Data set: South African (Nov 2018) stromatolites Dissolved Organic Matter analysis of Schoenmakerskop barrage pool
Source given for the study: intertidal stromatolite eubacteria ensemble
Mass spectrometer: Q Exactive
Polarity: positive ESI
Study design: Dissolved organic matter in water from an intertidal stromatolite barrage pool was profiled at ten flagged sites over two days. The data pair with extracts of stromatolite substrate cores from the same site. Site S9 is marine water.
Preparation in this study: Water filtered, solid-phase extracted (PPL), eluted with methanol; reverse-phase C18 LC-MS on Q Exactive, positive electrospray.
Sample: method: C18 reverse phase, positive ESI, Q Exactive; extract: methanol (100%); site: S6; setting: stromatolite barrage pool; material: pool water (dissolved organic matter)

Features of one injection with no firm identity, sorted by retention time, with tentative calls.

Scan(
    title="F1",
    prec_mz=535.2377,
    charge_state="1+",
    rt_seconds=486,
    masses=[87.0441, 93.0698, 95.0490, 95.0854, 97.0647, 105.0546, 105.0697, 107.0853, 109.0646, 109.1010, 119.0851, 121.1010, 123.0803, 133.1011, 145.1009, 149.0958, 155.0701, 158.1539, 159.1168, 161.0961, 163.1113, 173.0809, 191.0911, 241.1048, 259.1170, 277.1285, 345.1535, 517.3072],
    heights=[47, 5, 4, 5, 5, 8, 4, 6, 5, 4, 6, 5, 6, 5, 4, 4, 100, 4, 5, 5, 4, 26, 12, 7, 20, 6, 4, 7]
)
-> [M+H]+ of C24H38O13, probably CC(O)CC(=O)OC(C)CC(=O)OC(C)CC(=O)OC(C)CC(=O)OC(C)CC(=O)OC(C)CC(=O)O. Likely class: Carboxylic acids and derivatives. Confidence 0.72.
Fragment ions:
m/z 87.0441 C4H7O2+
m/z 93.0698 C7H9+
m/z 95.0490 C6H7O+
m/z 95.0854 C7H11+
m/z 97.0647 C6H9O+
m/z 105.0546 C4H9O3+
m/z 105.0697 C8H9+
m/z 107.0853 C8H11+
m/z 109.0646 C7H9O+
m/z 109.1010 C8H13+
m/z 119.0851 C9H11+
m/z 145.1009 C11H13+
m/z 149.0958 C10H13O+
m/z 155.0701 C8H11O3+
m/z 159.1168 C12H15+
m/z 161.0961 C11H13O+
m/z 173.0809 C8H13O4+
m/z 191.0911 C8H15O5+
m/z 259.1170 C12H19O6+
m/z 277.1285 C12H21O7+
Structure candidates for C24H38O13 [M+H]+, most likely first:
CC(O)CC(=O)OC(C)CC(=O)OC(C)CC(=O)OC(C)CC(=O)OC(C)CC(=O)OC(C)CC(=O)O (72%)
not listed (28%)

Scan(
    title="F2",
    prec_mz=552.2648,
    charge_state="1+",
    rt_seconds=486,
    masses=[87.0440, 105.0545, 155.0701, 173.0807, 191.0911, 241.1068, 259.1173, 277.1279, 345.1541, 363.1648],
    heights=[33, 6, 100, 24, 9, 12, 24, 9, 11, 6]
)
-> [M+NH4]+ of C24H38O13, probably CC(O)CC(=O)OC(C)CC(=O)OC(C)CC(=O)OC(C)CC(=O)OC(C)CC(=O)OC(C)CC(=O)O. Confidence 0.76.
Fragment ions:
m/z 87.0440 C4H7O2+
m/z 105.0545 C4H9O3+
m/z 155.0701 C8H11O3+
m/z 173.0807 C8H13O4+
m/z 191.0911 C8H15O5+
m/z 241.1068 C12H17O5+
m/z 259.1173 C12H19O6+
m/z 277.1279 C12H21O7+
m/z 345.1541 C16H25O8+
m/z 363.1648 C16H27O9+
Structure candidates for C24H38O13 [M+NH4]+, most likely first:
CC(O)CC(=O)OC(C)CC(=O)OC(C)CC(=O)OC(C)CC(=O)OC(C)CC(=O)OC(C)CC(=O)O (76%)
not listed (24%)

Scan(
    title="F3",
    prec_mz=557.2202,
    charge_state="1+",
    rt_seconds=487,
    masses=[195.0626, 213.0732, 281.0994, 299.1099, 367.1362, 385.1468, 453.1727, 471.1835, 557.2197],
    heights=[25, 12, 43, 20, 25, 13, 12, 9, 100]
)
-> [M+Na]+ of C24H38O13, probably CC(O)CC(=O)OC(C)CC(=O)OC(C)CC(=O)OC(C)CC(=O)OC(C)CC(=O)OC(C)CC(=O)O. Confidence 0.79.
Fragment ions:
m/z 195.0626 C8H12NaO4+
m/z 213.0732 C8H14NaO5+
m/z 281.0994 C12H18NaO6+
m/z 299.1099 C12H20NaO7+
m/z 367.1362 C16H24NaO8+
m/z 385.1468 C16H26NaO9+
m/z 453.1727 C20H30NaO10+
m/z 471.1835 C20H32NaO11+ (loss of C4H6O2)
m/z 557.2197 C24H38NaO13+ (precursor)
Structure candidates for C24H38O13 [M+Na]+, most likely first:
CC(O)CC(=O)OC(C)CC(=O)OC(C)CC(=O)OC(C)CC(=O)OC(C)CC(=O)OC(C)CC(=O)O (79%)
not listed (21%)

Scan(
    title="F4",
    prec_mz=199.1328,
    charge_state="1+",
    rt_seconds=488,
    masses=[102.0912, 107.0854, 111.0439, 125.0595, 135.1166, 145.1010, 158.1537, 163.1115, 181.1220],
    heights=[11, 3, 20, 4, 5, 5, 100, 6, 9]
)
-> Ion C11H19O3+, likely [M+H]+ of C11H18O3; structure open. Much of the strong signal is not assigned to this ion.

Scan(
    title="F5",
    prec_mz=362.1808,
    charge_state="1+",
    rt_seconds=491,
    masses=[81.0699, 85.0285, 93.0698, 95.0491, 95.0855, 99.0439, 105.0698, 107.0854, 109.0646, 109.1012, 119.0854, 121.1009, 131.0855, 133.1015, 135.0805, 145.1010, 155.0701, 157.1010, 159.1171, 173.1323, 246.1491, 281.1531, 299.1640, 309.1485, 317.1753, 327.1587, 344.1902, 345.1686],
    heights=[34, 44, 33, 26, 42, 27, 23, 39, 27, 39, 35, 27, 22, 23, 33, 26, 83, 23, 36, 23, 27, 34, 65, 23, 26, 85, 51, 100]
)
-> Tentative composition C16H28NO8+. Confidence 0.56.
Fragment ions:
m/z 81.0699 C6H9+
m/z 85.0285 C4H5O2+
m/z 93.0698 C7H9+
m/z 95.0491 C6H7O+
m/z 95.0855 C7H11+
m/z 99.0439 C5H7O2+
m/z 105.0698 C8H9+
m/z 107.0854 C8H11+
m/z 109.0646 C7H9O+
m/z 109.1012 C8H13+
m/z 119.0854 C9H11+
m/z 131.0855 C10H11+
m/z 145.1010 C11H13+
m/z 155.0701 C8H11O3+
m/z 157.1010 C12H13+
m/z 159.1171 C12H15+
m/z 173.1323 C13H17+
m/z 246.1491 C15H20NO2+

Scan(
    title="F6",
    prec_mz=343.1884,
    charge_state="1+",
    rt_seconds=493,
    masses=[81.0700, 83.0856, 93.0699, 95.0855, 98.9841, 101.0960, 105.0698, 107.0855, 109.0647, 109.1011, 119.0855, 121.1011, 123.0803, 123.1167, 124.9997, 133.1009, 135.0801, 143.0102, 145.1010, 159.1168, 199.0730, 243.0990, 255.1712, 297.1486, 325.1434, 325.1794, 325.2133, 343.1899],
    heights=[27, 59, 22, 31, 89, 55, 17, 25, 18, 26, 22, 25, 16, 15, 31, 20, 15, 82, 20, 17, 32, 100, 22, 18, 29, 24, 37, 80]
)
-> Ranked ion formulas (unconfirmed): C14H32O7P+ (score 0.52, explains 86%). If right, neutral C14H31O7P, [M+H]+. If C14H32O7P+: peaks explained: 255.1712 C11H28O4P+, 243.0990 C8H20O6P+, 199.0730 C6H16O5P+, 159.1168 C12H15+, 145.1010 C11H13+, 143.0102 C2H8O5P+, 124.9997 C2H6O4P+, 123.1167 C9H15+, 119.0855 C9H11+, 109.1011 C8H13+, 109.0647 C7H9O+, 107.0855 C8H11+, 105.0698 C8H9+, 101.0960 C6H13O+, 98.9841 H4O4P+, 95.0855 C7H11+, 93.0699 C7H9+, 83.0856 C6H11+, 81.0700 C6H9+.

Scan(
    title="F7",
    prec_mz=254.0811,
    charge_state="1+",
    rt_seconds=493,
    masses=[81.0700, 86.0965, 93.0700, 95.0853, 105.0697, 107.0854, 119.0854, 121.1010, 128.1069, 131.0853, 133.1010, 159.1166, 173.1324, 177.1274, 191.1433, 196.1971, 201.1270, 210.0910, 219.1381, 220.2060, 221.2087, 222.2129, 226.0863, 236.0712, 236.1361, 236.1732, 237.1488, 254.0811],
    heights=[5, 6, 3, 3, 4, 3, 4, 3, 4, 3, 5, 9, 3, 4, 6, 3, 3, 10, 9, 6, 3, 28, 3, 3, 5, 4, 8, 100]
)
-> Tentative composition C15H12NO3+. This scan alone may not settle the call.

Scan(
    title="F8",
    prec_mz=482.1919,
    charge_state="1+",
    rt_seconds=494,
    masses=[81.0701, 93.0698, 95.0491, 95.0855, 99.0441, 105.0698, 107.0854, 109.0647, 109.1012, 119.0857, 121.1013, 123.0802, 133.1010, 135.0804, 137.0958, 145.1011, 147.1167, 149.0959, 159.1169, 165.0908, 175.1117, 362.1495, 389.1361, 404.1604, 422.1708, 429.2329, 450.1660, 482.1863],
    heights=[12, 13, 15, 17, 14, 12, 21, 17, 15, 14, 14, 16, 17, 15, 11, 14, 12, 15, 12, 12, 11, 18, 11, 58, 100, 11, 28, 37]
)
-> Ion C25H28N3O7+, likely [M+H]+ of C25H27N3O7; structure open. Confidence 0.87.
Fragment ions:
m/z 81.0701 C6H9+
m/z 93.0698 C7H9+
m/z 95.0491 C6H7O+
m/z 95.0855 C7H11+
m/z 99.0441 C5H7O2+
m/z 105.0698 C8H9+
m/z 107.0854 C8H11+
m/z 109.0647 C7H9O+
m/z 109.1012 C8H13+
m/z 119.0857 C9H11+
m/z 137.0958 C9H13O+
m/z 145.1011 C11H13+
m/z 147.1167 C11H15+
m/z 149.0959 C10H13O+
m/z 159.1169 C12H15+
m/z 165.0908 C10H13O2+
m/z 175.1117 C12H15O+
m/z 362.1495 C21H20N3O3+
m/z 389.1361 C22H19N3O4+•
m/z 404.1604 C23H22N3O4+ (loss of C2H6O3)
m/z 422.1708 C23H24N3O5+ (loss of C2H4O2)
m/z 450.1660 C24H24N3O6+ (loss of CH4O)
m/z 482.1863 C25H28N3O7+ (precursor)

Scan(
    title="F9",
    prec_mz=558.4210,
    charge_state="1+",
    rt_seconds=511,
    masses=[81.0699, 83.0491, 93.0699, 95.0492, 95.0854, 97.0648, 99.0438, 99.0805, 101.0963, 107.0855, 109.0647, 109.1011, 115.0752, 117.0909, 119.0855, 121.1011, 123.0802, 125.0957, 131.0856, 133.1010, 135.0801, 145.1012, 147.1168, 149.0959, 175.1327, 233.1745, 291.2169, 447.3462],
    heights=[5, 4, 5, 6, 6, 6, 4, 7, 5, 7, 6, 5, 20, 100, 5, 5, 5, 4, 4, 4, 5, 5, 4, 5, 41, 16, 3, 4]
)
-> [M+NH4]+ of C27H56O10, probably PPG (9), CC(O)COC(C)COC(C)COC(C)COC(C)COC(C)COC(C)COC(C)COC(C)CO. Confidence 0.80.
Fragment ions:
m/z 81.0699 C6H9+
m/z 83.0491 C5H7O+
m/z 93.0699 C7H9+
m/z 95.0492 C6H7O+
m/z 95.0854 C7H11+
m/z 97.0648 C6H9O+
m/z 99.0438 C5H7O2+
m/z 99.0805 C6H11O+
m/z 101.0963 C6H13O+
m/z 107.0855 C8H11+
m/z 109.0647 C7H9O+
m/z 109.1011 C8H13+
m/z 115.0752 C6H11O2+
m/z 117.0909 C6H13O2+
m/z 119.0855 C9H11+
m/z 131.0856 C10H11+
m/z 145.1012 C11H13+
m/z 149.0959 C10H13O+
m/z 175.1327 C9H19O3+
m/z 233.1745 C12H25O4+
Structure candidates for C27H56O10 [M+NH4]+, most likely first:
PPG (9), CC(O)COC(C)COC(C)COC(C)COC(C)COC(C)COC(C)COC(C)COC(C)CO (80%)
not listed (20%)

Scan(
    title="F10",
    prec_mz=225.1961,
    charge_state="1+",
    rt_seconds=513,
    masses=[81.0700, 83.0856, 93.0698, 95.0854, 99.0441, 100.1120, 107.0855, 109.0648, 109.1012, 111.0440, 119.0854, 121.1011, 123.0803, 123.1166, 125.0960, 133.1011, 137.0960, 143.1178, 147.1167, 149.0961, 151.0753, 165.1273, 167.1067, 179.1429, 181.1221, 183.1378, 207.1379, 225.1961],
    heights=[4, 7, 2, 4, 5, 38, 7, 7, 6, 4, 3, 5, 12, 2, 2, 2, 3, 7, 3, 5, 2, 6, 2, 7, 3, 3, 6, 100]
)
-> Ion C13H25N2O+, likely [M+H]+ of C13H24N2O; structure open. Confidence 0.86.
Fragment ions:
m/z 81.0700 C6H9+
m/z 83.0856 C6H11+
m/z 93.0698 C7H9+
m/z 95.0854 C7H11+
m/z 100.1120 C6H14N+
m/z 107.0855 C8H11+
m/z 109.0648 C7H9O+
m/z 109.1012 C8H13+
m/z 119.0854 C9H11+
m/z 123.1166 C9H15+
m/z 125.0960 C8H13O+
m/z 137.0960 C9H13O+ (loss of C4H12N2)
m/z 143.1178 C7H15N2O+ (loss of C6H10)
m/z 147.1167 C11H15+ (loss of C2H10N2O)
m/z 165.1273 C11H17O+ (loss of C2H8N2)
m/z 179.1429 C12H19O+ (loss of CH6N2)
m/z 225.1961 C13H25N2O+ (precursor)
Structure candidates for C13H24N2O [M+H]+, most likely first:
Dicyclohexylurea, O=C(NC1CCCCC1)NC1CCCCC1 (17%)
not listed (83%)

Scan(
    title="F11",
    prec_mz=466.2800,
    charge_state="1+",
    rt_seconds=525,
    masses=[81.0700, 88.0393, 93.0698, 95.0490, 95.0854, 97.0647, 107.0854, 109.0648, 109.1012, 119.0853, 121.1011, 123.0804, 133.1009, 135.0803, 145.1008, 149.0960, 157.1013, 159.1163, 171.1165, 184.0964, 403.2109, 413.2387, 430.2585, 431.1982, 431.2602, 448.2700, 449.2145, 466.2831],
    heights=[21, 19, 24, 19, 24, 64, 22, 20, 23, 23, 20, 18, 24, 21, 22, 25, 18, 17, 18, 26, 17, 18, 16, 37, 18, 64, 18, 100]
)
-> Precursor loses H2O to 448.2700, 2 H2O to 430.2585. Fragments with one fitting formula: 171.1165 C13H15+, 159.1163 C12H15+, 157.1013 C12H13+, 149.0960 C10H13O+, 145.1008 C11H13+, 119.0853 C9H11+, 109.1012 C8H13+, 109.0648 C7H9O+, 107.0854 C8H11+, 97.0647 C6H9O+, 95.0854 C7H11+, 95.0490 C6H7O+, 93.0698 C7H9+, 88.0393 C3H6NO2+, 81.0700 C6H9+.

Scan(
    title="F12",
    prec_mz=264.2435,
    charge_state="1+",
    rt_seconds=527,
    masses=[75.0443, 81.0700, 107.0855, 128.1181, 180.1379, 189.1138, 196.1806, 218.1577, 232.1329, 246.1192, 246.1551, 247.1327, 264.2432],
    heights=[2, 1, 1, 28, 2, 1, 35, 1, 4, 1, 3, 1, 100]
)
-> Ion C16H30N3+, likely [M+H]+ of C16H29N3; structure open. Confidence 0.86.
Fragment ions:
m/z 128.1181 C6H14N3+
m/z 196.1806 C11H22N3+ (loss of C5H8)
m/z 264.2432 C16H30N3+ (precursor)
Structure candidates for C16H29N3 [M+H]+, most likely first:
1,2,3-tris(3-methylbut-2-enyl)guanidine, CC(C)=CCN=C(NCC=C(C)C)NCC=C(C)C (21%)
CC(C)=CCNC(=N)N(CC=C(C)C)CC=C(C)C (in silico) (13%)
not listed (66%)

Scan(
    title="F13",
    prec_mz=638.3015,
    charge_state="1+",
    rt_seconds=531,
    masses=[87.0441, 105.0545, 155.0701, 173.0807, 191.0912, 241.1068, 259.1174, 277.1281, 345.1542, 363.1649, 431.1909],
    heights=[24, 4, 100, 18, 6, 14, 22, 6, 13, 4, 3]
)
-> [M+NH4]+ of C28H44O15, probably CC(O)CC(=O)OC(C)CC(=O)OC(C)CC(=O)OC(C)CC(=O)OC(C)CC(=O)OC(C)CC(=O)OC(C)CC(=O)O. Confidence 0.75.
Fragment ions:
m/z 87.0441 C4H7O2+
m/z 155.0701 C8H11O3+
m/z 173.0807 C8H13O4+
m/z 191.0912 C8H15O5+
m/z 241.1068 C12H17O5+
m/z 259.1174 C12H19O6+
m/z 277.1281 C12H21O7+
m/z 345.1542 C16H25O8+
Structure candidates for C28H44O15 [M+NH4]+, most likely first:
CC(O)CC(=O)OC(C)CC(=O)OC(C)CC(=O)OC(C)CC(=O)OC(C)CC(=O)OC(C)CC(=O)OC(C)CC(=O)O (75%)
not listed (25%)

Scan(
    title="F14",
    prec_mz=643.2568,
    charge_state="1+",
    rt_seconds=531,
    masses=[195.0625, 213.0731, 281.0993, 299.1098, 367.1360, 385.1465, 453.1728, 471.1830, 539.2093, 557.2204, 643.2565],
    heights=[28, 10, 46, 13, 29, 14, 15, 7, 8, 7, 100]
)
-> [M+Na]+ of C28H44O15, probably CC(O)CC(=O)OC(C)CC(=O)OC(C)CC(=O)OC(C)CC(=O)OC(C)CC(=O)OC(C)CC(=O)OC(C)CC(=O)O. Likely class: Carboxylic acids and derivatives. Confidence 0.80.
Fragment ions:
m/z 195.0625 C8H12NaO4+
m/z 213.0731 C8H14NaO5+
m/z 281.0993 C12H18NaO6+
m/z 299.1098 C12H20NaO7+
m/z 367.1360 C16H24NaO8+
m/z 385.1465 C16H26NaO9+
m/z 453.1728 C20H30NaO10+
m/z 471.1830 C20H32NaO11+
m/z 539.2093 C24H36NaO12+
m/z 557.2204 C24H38NaO13+ (loss of C4H6O2)
m/z 643.2565 C28H44NaO15+ (precursor)
Structure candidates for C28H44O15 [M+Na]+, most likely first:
CC(O)CC(=O)OC(C)CC(=O)OC(C)CC(=O)OC(C)CC(=O)OC(C)CC(=O)OC(C)CC(=O)OC(C)CC(=O)O (80%)
not listed (20%)

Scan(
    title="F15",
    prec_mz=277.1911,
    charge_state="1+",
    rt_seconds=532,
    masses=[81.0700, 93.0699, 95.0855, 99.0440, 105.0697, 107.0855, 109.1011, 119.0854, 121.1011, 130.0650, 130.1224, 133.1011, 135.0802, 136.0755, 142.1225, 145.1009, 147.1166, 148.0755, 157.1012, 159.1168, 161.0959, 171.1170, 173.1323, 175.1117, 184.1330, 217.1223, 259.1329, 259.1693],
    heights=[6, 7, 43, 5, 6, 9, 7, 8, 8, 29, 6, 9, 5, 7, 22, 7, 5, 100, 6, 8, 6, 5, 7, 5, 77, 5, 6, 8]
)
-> Ion C16H25N2O2+, likely [M+H]+ of C16H24N2O2; structure open. Confidence 0.81.
Fragment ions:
m/z 81.0700 C6H9+
m/z 93.0699 C7H9+
m/z 95.0855 C7H11+
m/z 99.0440 C5H7O2+
m/z 105.0697 C8H9+
m/z 107.0855 C8H11+
m/z 109.1011 C8H13+
m/z 119.0854 C9H11+
m/z 130.0650 C9H8N+
m/z 130.1224 C7H16NO+
m/z 136.0755 C8H10NO+
m/z 142.1225 C8H16NO+
m/z 145.1009 C11H13+
m/z 147.1166 C11H15+
m/z 148.0755 C9H10NO+
m/z 157.1012 C12H13+
m/z 159.1168 C12H15+
m/z 161.0959 C11H13O+
m/z 171.1170 C13H15+
m/z 173.1323 C13H17+
m/z 175.1117 C12H15O+
m/z 184.1330 C10H18NO2+ (loss of C6H7N)
m/z 217.1223 C14H17O2+ (loss of C2H8N2)

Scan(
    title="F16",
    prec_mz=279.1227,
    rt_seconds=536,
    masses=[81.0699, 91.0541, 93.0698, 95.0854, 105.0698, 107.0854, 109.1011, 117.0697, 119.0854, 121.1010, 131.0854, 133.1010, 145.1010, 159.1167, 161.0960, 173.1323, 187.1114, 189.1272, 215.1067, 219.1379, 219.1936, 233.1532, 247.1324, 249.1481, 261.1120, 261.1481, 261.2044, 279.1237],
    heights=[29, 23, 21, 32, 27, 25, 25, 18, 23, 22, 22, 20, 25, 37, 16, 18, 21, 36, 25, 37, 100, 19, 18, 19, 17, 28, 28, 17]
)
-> Ion C15H19O5+, likely [M+H]+ of C15H18O5; structure open. Confidence 0.92.
Fragment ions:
m/z 81.0699 C6H9+
m/z 91.0541 C7H7+
m/z 93.0698 C7H9+
m/z 95.0854 C7H11+
m/z 105.0698 C8H9+
m/z 107.0854 C8H11+
m/z 109.1011 C8H13+
m/z 117.0697 C9H9+
m/z 119.0854 C9H11+
m/z 131.0854 C10H11+
m/z 145.1010 C11H13+
m/z 159.1167 C12H15+
m/z 161.0960 C11H13O+
m/z 173.1323 C13H17+
m/z 187.1114 C13H15O+ (loss of C2H4O4)
m/z 189.1272 C13H17O+ (loss of C2H2O4)
m/z 215.1067 C14H15O2+ (loss of CH2O2 + H2O)
m/z 261.1120 C15H17O4+ (loss of H2O)
m/z 279.1237 C15H19O5+ (precursor)

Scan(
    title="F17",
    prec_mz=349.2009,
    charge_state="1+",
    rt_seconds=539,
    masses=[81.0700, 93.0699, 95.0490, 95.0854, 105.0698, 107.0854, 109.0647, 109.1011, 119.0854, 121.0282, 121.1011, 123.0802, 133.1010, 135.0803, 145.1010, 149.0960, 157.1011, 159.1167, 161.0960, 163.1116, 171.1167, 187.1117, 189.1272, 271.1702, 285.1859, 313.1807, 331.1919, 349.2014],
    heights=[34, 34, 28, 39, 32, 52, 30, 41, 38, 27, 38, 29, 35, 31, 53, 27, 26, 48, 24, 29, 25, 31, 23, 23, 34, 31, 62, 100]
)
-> Ion C20H29O5+, likely [M+H]+ of C20H28O5; structure open. Confidence 0.86.
Fragment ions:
m/z 81.0700 C6H9+
m/z 93.0699 C7H9+
m/z 95.0490 C6H7O+
m/z 95.0854 C7H11+
m/z 105.0698 C8H9+
m/z 107.0854 C8H11+
m/z 109.0647 C7H9O+
m/z 109.1011 C8H13+
m/z 119.0854 C9H11+
m/z 121.0282 C7H5O2+
m/z 145.1010 C11H13+
m/z 149.0960 C10H13O+
m/z 157.1011 C12H13+
m/z 159.1167 C12H15+
m/z 161.0960 C11H13O+
m/z 163.1116 C11H15O+
m/z 171.1167 C13H15+
m/z 187.1117 C13H15O+
m/z 189.1272 C13H17O+
m/z 349.2014 C20H29O5+ (precursor)

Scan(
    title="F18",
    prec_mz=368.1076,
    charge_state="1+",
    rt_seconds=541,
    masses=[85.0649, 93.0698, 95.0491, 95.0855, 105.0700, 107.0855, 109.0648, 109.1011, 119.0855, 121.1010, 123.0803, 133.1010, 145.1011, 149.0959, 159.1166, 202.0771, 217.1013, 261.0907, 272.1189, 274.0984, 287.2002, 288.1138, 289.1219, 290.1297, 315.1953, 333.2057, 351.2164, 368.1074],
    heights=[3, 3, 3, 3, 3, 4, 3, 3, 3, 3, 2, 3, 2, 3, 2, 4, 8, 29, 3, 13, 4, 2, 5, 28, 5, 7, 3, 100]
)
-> [M+H]+ of C16H18FN3O4S; a weak lead is CC(C)c1nc(N(C)S(C)(=O)=O)nc(-c2ccc(F)cc2)c1C(=O)O or something close to it. Confidence 0.51.
Fragment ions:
m/z 85.0649 C5H9O+
m/z 93.0698 C7H9+
m/z 95.0491 C6H7O+
m/z 95.0855 C7H11+
m/z 105.0700 C8H9+
m/z 107.0855 C8H11+
m/z 109.0648 C7H9O+
m/z 109.1011 C8H13+
m/z 119.0855 C9H11+
m/z 145.1011 C11H13+
m/z 149.0959 C10H13O+
m/z 159.1166 C12H15+
m/z 202.0771 C11H9FN3+
m/z 261.0907 C10H17N2O4S+
m/z 272.1189 C15H15FN3O+ (loss of CH4O3S)
m/z 274.0984 C14H13FN3O2+ (loss of C2H6O2S)
m/z 288.1138 C15H15FN3O2+ (loss of CH4O2S)
m/z 289.1219 C15H16FN3O2+•
m/z 290.1297 C15H17FN3O2+ (loss of CH2O2S)
m/z 368.1074 C16H19FN3O4S+ (precursor)
Structure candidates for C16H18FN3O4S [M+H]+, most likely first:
CC(C)c1nc(N(C)S(C)(=O)=O)nc(-c2ccc(F)cc2)c1C(=O)O (28%)
not listed (72%)

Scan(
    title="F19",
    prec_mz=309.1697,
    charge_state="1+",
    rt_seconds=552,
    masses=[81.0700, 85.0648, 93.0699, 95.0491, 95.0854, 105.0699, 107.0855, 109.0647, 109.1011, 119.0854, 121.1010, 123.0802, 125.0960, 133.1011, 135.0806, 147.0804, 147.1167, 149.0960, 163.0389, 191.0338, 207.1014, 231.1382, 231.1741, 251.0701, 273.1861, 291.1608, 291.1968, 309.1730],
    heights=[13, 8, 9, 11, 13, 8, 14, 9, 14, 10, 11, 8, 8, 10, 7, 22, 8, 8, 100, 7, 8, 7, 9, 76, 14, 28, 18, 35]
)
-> Tentative composition C17H25O5+. Confidence 0.79.
Fragment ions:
m/z 81.0700 C6H9+
m/z 85.0648 C5H9O+
m/z 93.0699 C7H9+
m/z 95.0491 C6H7O+
m/z 95.0854 C7H11+
m/z 105.0699 C8H9+
m/z 107.0855 C8H11+
m/z 109.0647 C7H9O+
m/z 109.1011 C8H13+
m/z 119.0854 C9H11+
m/z 125.0960 C8H13O+
m/z 147.0804 C10H11O+
m/z 147.1167 C11H15+
m/z 149.0960 C10H13O+
m/z 163.0389 C9H7O3+
m/z 207.1014 C12H15O3+
m/z 231.1382 C15H19O2+ (loss of C2H6O3)
m/z 231.1741 C16H23O+ (loss of CH2O4)
m/z 309.1730 C17H25O5+ (precursor)
